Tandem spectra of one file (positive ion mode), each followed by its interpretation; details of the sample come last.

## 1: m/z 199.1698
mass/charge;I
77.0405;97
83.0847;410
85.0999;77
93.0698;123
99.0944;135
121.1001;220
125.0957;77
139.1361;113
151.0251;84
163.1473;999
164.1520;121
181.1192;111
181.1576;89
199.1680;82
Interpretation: Ion formula C12H23O2+; adduct and structure open. tR 4.9 min.

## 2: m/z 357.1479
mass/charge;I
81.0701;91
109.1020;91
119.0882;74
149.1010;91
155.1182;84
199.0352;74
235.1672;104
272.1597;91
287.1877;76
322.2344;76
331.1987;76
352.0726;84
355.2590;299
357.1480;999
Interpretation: Fragments with one fitting formula: 155.1182 C8H15N2O+, 81.0701 C6H9+. tR 5.2 min.

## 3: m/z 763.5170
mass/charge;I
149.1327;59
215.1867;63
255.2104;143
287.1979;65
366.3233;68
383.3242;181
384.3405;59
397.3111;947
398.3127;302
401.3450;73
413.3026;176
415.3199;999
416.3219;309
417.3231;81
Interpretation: Fragments with one fitting formula: 149.1327 C11H17+. tR 5.5 min.

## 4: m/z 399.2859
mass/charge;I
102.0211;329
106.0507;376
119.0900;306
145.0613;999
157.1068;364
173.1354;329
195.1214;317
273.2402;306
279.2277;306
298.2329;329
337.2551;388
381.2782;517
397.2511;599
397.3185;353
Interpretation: Fragments with one fitting formula: 145.0613 C5H9N2O3+. tR 5.7 min.

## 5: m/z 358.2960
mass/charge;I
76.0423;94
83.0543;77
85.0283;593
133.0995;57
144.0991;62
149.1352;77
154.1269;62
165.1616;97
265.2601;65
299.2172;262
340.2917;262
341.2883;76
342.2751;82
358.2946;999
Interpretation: Ion formula C20H40NO4+; adduct and structure open. A better scan would help confirm this. tR 5.8 min.

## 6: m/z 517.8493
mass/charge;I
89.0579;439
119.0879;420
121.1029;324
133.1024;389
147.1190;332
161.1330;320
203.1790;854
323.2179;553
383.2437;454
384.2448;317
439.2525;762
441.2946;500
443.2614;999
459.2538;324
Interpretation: Fragments with one fitting formula: 161.1330 C12H17+. tR 5.8 min.

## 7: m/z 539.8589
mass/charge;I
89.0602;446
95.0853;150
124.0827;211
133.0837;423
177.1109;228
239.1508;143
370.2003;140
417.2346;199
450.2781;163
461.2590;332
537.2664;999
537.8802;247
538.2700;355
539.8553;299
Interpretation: Fragments with one fitting formula: 95.0853 C7H11+, 89.0602 C4H9O2+. tR 5.8 min.

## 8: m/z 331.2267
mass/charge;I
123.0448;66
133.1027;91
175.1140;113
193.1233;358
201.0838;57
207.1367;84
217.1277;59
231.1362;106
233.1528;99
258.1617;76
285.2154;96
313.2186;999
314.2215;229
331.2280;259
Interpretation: C21H31O3+; most likely C21H30O3 as [M+H]+. No structure assigned. tR 5.9 min.

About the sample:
Organism or sample type: Homo sapiens
MS platform: maXis impact HD
Sample: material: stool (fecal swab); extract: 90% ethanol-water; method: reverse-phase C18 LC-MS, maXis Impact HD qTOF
Study: American Gut Phase 1 - Metabolomics
Accession: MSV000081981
